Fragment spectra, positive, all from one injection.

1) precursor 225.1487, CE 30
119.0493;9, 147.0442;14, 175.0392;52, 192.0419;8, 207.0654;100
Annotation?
Ion formula C13H21O3+; adduct and structure open. A better scan would help confirm this. Some main peaks are unassigned, so the spectrum may be mixed. The spectrum may be mixed. tR 3.2 min.

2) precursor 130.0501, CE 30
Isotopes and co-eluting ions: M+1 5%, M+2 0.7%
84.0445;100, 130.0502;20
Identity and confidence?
Likely formula C5H7NO3 ([M+H]+, ion C5H8NO3+). Confidence 0.71. tR 3.2 min.
Possible structures for C5H7NO3 [M+H]+ (probability): 15% Pyroglutamic acid, O=C1CCC(C(=O)O)N1; 4% 2-methylidene-1,3-oxazolidine-4-carboxylic acid, C=C1NC(C(=O)O)CO1; 81% something else
Assigned peaks: 130.0502 = C5H8NO3+ (precursor); 84.0445 = C4H6NO+ loss of CH2O2

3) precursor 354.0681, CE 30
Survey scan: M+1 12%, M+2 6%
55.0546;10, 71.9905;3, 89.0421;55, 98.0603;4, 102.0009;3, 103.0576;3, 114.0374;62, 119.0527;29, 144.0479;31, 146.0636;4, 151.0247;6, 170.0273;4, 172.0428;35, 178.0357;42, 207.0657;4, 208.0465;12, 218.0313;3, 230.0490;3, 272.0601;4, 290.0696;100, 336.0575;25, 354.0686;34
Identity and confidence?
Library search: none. Formula candidates: C12H20NO7S2+, score 0.18. Losses from the precursor: H2O to 336.0575, C6H8O6 to 178.0357. Small ions: 55.0546 C4H7+. tR 3.2 min.

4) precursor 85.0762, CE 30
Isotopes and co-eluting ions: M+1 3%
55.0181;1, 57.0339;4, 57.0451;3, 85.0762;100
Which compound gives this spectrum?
Best ion formula, uncertain: C4H9N2+. tR 3.2 min.

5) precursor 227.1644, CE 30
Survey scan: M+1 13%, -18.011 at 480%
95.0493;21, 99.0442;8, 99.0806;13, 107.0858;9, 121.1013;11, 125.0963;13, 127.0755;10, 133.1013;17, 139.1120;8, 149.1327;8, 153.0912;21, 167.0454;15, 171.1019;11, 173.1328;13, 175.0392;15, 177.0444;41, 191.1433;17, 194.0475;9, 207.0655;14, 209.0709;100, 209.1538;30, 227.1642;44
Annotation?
Likely formula C13H22O3 ([M+H]+, ion C13H23O3+). tR 3.2 min.

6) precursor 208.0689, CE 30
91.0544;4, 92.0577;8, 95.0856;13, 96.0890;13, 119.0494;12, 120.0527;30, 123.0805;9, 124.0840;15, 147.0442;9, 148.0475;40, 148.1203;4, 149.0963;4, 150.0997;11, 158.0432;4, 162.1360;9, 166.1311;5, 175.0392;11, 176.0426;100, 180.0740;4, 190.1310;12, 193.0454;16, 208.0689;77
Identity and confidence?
Ion formula C11H11O4+; adduct and structure open. What was isolated is the M+1 isotope of that ion. The spectrum may be mixed. tR 3.2 min.

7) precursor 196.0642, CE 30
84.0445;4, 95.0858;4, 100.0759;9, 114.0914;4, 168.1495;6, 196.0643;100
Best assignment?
[M+H]+ of C6H13NO4S; best candidate, uncertain: MES, O=S(=O)(O)CCN1CCOCC1. Confidence 0.68. The spectrum may be mixed. tR 3.2 min.
Possible structures for C6H13NO4S [M+H]+ (probability): 68% MES, O=S(=O)(O)CCN1CCOCC1; 32% something else
Assigned peaks: 196.0643 = C6H14NO4S+ (precursor); 114.0914 = C6H12NO+ loss of H2O3S; 100.0759 = C5H10NO+ loss of CH4O3S; 84.0445 = C4H6NO+ loss of C2H8O3S

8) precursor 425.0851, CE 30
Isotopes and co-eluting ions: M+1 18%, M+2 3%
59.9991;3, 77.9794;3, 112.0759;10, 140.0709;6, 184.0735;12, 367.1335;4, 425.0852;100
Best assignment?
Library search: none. No confident formula. Small ions: 140.0709 C7H10NO2+, 112.0759 C6H10NO+. tR 3.2 min.

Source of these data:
Sample origin: Arabidopsis thaliana
Instrument: Thermo Q Exactive HF hybrid Orbitrap
This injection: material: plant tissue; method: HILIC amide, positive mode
Study: Arabidopsis Nit1 knockout metabolomics
